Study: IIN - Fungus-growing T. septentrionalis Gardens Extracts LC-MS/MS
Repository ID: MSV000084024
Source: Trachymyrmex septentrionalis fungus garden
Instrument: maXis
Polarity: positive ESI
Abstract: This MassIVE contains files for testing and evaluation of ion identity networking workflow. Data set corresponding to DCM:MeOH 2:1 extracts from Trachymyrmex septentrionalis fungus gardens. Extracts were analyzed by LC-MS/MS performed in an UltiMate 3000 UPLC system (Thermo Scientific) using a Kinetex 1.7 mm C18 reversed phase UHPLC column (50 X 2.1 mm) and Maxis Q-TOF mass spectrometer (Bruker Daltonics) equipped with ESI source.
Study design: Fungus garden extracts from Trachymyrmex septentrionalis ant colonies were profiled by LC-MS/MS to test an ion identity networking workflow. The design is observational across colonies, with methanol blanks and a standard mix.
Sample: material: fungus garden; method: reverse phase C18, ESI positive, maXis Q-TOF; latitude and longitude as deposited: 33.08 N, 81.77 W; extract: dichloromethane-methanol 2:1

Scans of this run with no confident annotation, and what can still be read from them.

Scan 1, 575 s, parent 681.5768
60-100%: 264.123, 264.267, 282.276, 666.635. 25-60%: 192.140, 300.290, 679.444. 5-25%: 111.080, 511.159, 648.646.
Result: Tentative composition C40H77N2O6+. Much of the strong signal is not assigned to this ion.

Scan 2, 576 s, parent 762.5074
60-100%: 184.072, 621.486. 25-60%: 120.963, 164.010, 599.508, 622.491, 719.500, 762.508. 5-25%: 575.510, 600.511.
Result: Tentative composition C41H74NNaO8P+. Another ion of the same compound would help confirm this.
Peak assignments: 599.508 C39H67O4+; 719.500 C40H73NaO7P+ (HNCO lost); 762.508 C41H74NNaO8P+ (precursor)

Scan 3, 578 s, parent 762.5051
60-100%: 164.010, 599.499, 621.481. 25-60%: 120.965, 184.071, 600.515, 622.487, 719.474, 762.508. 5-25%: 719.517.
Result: Tentative composition C43H73NO8P+. Class: Glycerophospholipids.
Peak assignments: 164.010 C4H7NO4P+; 762.508 C43H73NO8P+ (precursor)

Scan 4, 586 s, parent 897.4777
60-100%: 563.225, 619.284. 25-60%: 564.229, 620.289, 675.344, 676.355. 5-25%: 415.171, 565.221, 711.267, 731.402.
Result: Tentative composition C53H69O12+.
Peak assignments: 563.225 C32H35O9+; 565.221 C35H33O7+; 619.284 C36H43O9+; 731.402 C40H59O12+
Ranked candidates for C53H68O12 [M+H]+: CC(C)(C)c1cc(CCC(=O)OCC(COC(=O)CCc2ccc(O)cc2)(COC(=O)CCc2ccc(O)cc2)COC(=O)CCc2cc(C(C)(C)C)c(O)c(C(C)(C)C)c2)ccc1O (in silico), p=14%; other, p=86%

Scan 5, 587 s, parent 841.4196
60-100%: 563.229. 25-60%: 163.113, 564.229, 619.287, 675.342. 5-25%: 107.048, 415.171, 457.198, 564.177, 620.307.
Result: Tentatively CC(C)(C)c1cc(CCC(=O)OCC(COC(=O)CCc2ccc(O)cc2)(COC(=O)CCc2ccc(O)cc2)COC(=O)CCc2ccc(O)cc2)cc(C(C)(C)C)c1O (C49H60O12, [M+H]+). Class: Carboxylic acids and derivatives. This scan alone may not settle the call.
Peak assignments: 107.048 C7H7O+; 163.113 C11H15O+; 415.171 C30H23O2+; 563.229 C32H35O9+; 619.287 C36H43O9+
Ranked candidates for C49H60O12 [M+H]+: CC(C)(C)c1cc(CCC(=O)OCC(COC(=O)CCc2ccc(O)cc2)(COC(=O)CCc2ccc(O)cc2)COC(=O)CCc2ccc(O)cc2)cc(C(C)(C)C)c1O, p=57%; other, p=43%

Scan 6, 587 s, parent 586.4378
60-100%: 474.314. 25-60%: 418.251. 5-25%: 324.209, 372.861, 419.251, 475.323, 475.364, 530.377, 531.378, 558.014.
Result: Ion C36H61NO3P+, likely [M+H]+ of C36H60NO3P; structure open. Class: Benzene and substituted derivatives.
Peak assignments: 418.251 C24H37NO3P+; 474.314 C28H45NO3P+; 530.377 C32H53NO3P+ (C4H8 lost)
Ranked candidates for C36H60NO3P [M+H]+: CCCCN(CCCC)P(=O)(Oc1ccc(C(C)(C)C)cc1C(C)(C)C)Oc1ccc(C(C)(C)C)cc1C(C)(C)C (in silico), p=11%; CC(C)(C)c1cc(C(C)(C)C)c(OP(N)(=O)Oc2c(C(C)(C)C)cc(C(C)(C)C)cc2C(C)(C)C)c(C(C)(C)C)c1 (in silico), p=3%; other, p=86%

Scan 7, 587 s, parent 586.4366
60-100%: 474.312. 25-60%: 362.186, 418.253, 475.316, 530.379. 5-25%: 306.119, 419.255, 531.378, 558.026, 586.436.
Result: Ion C36H61NO3P+, likely [M+H]+ of C36H60NO3P; structure open. Class: Benzene and substituted derivatives.
Peak assignments: 362.186 C20H29NO3P+; 418.253 C24H37NO3P+; 474.312 C28H45NO3P+; 530.379 C32H53NO3P+ (C4H8 lost); 586.436 C36H61NO3P+ (precursor)
Ranked candidates for C36H60NO3P [M+H]+: CCCCN(CCCC)P(=O)(Oc1ccc(C(C)(C)C)cc1C(C)(C)C)Oc1ccc(C(C)(C)C)cc1C(C)(C)C (in silico), p=11%; CC(C)(C)c1cc(C(C)(C)C)c(OP(N)(=O)Oc2c(C(C)(C)C)cc(C(C)(C)C)cc2C(C)(C)C)c(C(C)(C)C)c1 (in silico), p=3%; other, p=86%

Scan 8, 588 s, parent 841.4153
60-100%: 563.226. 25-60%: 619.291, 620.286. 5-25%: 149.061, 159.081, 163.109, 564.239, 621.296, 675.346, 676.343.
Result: Tentatively CC(C)(C)c1cc(CCC(=O)OCC(COC(=O)CCc2ccc(O)cc2)(COC(=O)CCc2ccc(O)cc2)COC(=O)CCc2ccc(O)cc2)cc(C(C)(C)C)c1O (C49H60O12, [M+H]+). Class: Carboxylic acids and derivatives. This scan alone may not settle the call.
Peak assignments: 149.061 C9H9O2+; 159.081 C11H11O+; 563.226 C32H35O9+; 619.291 C36H43O9+; 675.346 C47H47O4+
Ranked candidates for C49H60O12 [M+H]+: CC(C)(C)c1cc(CCC(=O)OCC(COC(=O)CCc2ccc(O)cc2)(COC(=O)CCc2ccc(O)cc2)COC(=O)CCc2ccc(O)cc2)cc(C(C)(C)C)c1O, p=59%; other, p=41%

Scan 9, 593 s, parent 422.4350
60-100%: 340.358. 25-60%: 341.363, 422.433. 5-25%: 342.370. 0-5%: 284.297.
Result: [M+H]+ of C28H55NO; probably N-cyclohexyldocosanamide, CCCCCCCCCCCCCCCCCCCCCC(=O)NC1CCCCC1 or a near isomer. Class: Fatty Acyls.
Peak assignments: 284.297 C18H38NO+; 340.358 C22H46NO+ (C6H10 lost); 342.370 C22H48NO+ (C6H8 lost); 422.433 C28H56NO+ (precursor)
Ranked candidates for C28H55NO [M+H]+: N-cyclohexyldocosanamide, CCCCCCCCCCCCCCCCCCCCCC(=O)NC1CCCCC1, p=73%; other, p=27%

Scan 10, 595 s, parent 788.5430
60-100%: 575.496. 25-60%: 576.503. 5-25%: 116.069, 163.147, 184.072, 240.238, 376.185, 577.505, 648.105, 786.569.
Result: Ion C42H79NO10P+, likely [M+H]+ of C42H78NO10P; structure open. Class: Glycerophospholipids.
Peak assignments: 163.147 C12H19+; 184.072 C5H15NO4P+
Ranked candidates for C42H78NO10P [M+H]+: CCCCCC=CCC=CCCCCCCCC(=O)OC(COC(=O)CCCCCCCCCCCCCCC)COP(=O)(O)OCCNC(C)C(=O)O, p=30%; other, p=70%

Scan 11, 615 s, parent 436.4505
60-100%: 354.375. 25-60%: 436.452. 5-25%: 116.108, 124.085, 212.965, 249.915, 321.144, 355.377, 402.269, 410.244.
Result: Tentative composition C29H58NO+.
Peak assignments: 116.108 C6H14NO+; 354.375 C23H48NO+ (C6H10 lost); 436.452 C29H58NO+ (precursor)

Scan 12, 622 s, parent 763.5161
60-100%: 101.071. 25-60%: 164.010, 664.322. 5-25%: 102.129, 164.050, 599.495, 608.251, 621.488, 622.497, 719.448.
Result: Losses from the precursor: C2H8NO4P to 622.497. Fragments with one fitting formula: 102.129 C6H16N+, 101.071 C4H9N2O+.

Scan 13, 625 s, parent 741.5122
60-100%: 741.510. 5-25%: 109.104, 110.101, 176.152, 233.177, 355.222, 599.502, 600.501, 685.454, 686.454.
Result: Losses from the precursor: C4H8 to 685.454.

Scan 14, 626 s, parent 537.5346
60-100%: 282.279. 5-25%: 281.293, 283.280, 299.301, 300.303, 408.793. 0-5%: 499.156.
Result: [M+H]+ of C34H68N2O2; a weak lead is N-[2-(hexadecanoylamino)ethyl]hexadecanamide, CCCCCCCCCCCCCCCC(=O)NCCNC(=O)CCCCCCCCCCCCCCC or something close to it. This scan alone may not settle the call.
Peak assignments: 281.293 C18H37N2+; 282.279 C18H36NO+
Ranked candidates for C34H68N2O2 [M+H]+: N-[2-(hexadecanoylamino)ethyl]hexadecanamide, CCCCCCCCCCCCCCCC(=O)NCCNC(=O)CCCCCCCCCCCCCCC, p=70%; other, p=30%

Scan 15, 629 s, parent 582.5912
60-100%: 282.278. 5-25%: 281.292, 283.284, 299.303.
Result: [M+NH4]+ of C36H72N2O2; a weak lead is N-[2-(hexadecanoylamino)ethyl]octadecanamide, CCCCCCCCCCCCCCCCCC(=O)NCCNC(=O)CCCCCCCCCCCCCCC or something close to it. This scan alone may not settle the call.
Peak assignments: 282.278 C18H36NO+; 299.303 C18H39N2O+
Ranked candidates for C36H72N2O2 [M+NH4]+: N-[2-(hexadecanoylamino)ethyl]octadecanamide, CCCCCCCCCCCCCCCCCC(=O)NCCNC(=O)CCCCCCCCCCCCCCC, p=67%; other, p=33%

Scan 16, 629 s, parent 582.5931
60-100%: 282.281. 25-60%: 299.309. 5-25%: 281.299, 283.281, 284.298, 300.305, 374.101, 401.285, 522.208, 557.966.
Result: [M+NH4]+ of C36H72N2O2; a weak lead is N-[2-(hexadecanoylamino)ethyl]octadecanamide, CCCCCCCCCCCCCCCCCC(=O)NCCNC(=O)CCCCCCCCCCCCCCC or something close to it. This scan alone may not settle the call.
Peak assignments: 282.281 C18H36NO+
Ranked candidates for C36H72N2O2 [M+NH4]+: N-[2-(hexadecanoylamino)ethyl]octadecanamide, CCCCCCCCCCCCCCCCCC(=O)NCCNC(=O)CCCCCCCCCCCCCCC, p=67%; other, p=33%

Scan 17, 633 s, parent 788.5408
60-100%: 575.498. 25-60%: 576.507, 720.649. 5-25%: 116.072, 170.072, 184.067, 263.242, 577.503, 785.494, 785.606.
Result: Ion C42H79NO10P+, likely [M+H]+ of C42H78NO10P; structure open. Class: Glycerophospholipids.
Peak assignments: 576.507 C33H71NO4P+

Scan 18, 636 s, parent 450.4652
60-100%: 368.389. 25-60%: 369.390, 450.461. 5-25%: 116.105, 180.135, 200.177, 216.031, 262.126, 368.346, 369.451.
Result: Tentative composition C30H60NO+. This scan alone may not settle the call.
Peak assignments: 368.389 C24H50NO+ (C6H10 lost)

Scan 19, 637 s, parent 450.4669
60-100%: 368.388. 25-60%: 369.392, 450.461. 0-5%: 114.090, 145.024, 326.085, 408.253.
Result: Tentative composition C30H60NO+. This scan alone may not settle the call.
Peak assignments: 114.090 C6H12NO+; 368.388 C24H50NO+ (C6H10 lost); 450.461 C30H60NO+ (precursor)

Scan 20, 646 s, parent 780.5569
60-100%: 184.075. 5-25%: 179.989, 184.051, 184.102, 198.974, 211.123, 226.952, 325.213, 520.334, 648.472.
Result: Ion C44H79NO8P+, likely [M+H]+ of C44H78NO8P; structure open.
Peak assignments: 184.075 C12H10NO+; 325.213 C15H34O5P+; 648.472 C38H67NO5P+

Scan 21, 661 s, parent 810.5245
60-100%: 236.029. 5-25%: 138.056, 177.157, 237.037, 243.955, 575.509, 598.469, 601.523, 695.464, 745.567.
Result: Tentative composition C42H78NNaO10P+.
Peak assignments: 138.056 C7H8NO2+; 236.029 C5H12NNaO6P+; 601.523 C39H69O4+

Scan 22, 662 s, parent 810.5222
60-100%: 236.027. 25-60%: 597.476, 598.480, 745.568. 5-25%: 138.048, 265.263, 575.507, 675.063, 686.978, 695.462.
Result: Ion C42H78NNaO10P+, likely [M+Na]+ of C42H78NO10P; structure open. This scan alone may not settle the call.

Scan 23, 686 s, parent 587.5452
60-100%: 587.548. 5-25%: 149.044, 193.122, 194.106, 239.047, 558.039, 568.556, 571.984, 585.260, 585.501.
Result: Tentative composition C36H72N2NaO2+. Another ion of the same compound would help confirm this.

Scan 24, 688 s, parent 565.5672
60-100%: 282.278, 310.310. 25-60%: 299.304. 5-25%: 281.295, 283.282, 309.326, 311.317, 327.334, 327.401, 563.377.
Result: [M+H]+ of C36H72N2O2; probably N-[2-(hexadecanoylamino)ethyl]octadecanamide, CCCCCCCCCCCCCCCCCC(=O)NCCNC(=O)CCCCCCCCCCCCCCC or a near isomer.
Peak assignments: 281.295 C18H37N2+; 282.278 C18H36NO+; 299.304 C18H39N2O+; 309.326 C20H41N2+; 310.310 C20H40NO+; 327.334 C20H43N2O+
Ranked candidates for C36H72N2O2 [M+H]+: N-[2-(hexadecanoylamino)ethyl]octadecanamide, CCCCCCCCCCCCCCCCCC(=O)NCCNC(=O)CCCCCCCCCCCCCCC, p=71%; other, p=29%

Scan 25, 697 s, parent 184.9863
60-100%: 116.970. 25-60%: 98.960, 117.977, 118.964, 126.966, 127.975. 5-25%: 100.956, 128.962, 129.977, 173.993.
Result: Likely inorganic or metal-containing ion.

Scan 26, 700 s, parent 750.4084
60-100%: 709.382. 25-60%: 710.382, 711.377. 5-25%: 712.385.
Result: Tentative formulas, best first: C39H60NO13+ (score 0.09, explains 69%).

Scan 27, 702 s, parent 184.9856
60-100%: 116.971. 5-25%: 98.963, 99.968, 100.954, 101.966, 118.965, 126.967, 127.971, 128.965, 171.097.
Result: Likely inorganic or metal-containing ion.

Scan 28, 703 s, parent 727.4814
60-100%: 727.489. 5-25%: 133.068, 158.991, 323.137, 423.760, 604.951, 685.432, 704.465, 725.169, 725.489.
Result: Losses from the precursor: C3H6 to 685.432.

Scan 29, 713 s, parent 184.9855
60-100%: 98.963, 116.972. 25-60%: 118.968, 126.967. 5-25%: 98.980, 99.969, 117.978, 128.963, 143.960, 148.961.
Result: Likely inorganic or metal-containing ion.

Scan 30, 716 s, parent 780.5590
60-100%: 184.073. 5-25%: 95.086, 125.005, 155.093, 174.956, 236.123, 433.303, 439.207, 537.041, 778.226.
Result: Ion C44H79NO8P+, likely [M+H]+ of C44H78NO8P; structure open. Class: Glycerophospholipids. This scan alone may not settle the call.
Peak assignments: 95.086 C7H11+; 184.073 C5H15NO4P+

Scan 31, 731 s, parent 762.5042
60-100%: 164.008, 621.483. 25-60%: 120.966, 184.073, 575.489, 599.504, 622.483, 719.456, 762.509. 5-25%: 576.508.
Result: Tentative composition C41H74NNaO8P+. Class: Glycerophospholipids.
Peak assignments: 164.008 C2H8NNaO4P+; 621.483 C39H66NaO4+; 719.456 C39H69NaO8P+ (C2H5N lost); 762.509 C41H74NNaO8P+ (precursor)

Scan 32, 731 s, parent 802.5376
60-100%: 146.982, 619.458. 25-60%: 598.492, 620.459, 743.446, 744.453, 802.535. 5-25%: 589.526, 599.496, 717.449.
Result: Tentative composition C46H77NO8P+.

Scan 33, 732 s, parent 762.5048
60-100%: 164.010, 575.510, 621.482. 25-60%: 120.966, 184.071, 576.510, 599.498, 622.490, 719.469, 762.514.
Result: Tentative composition C41H74NNaO8P+. Class: Glycerophospholipids.
Peak assignments: 621.482 C39H66NaO4+

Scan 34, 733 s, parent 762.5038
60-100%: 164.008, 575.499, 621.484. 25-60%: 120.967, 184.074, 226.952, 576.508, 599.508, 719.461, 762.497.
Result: Tentative composition C41H74NNaO8P+. Class: Glycerophospholipids.
Peak assignments: 164.008 C2H8NNaO4P+; 599.508 C39H67O4+; 621.484 C39H66NaO4+; 719.461 C39H69NaO8P+ (C2H5N lost); 762.497 C41H74NNaO8P+ (precursor)
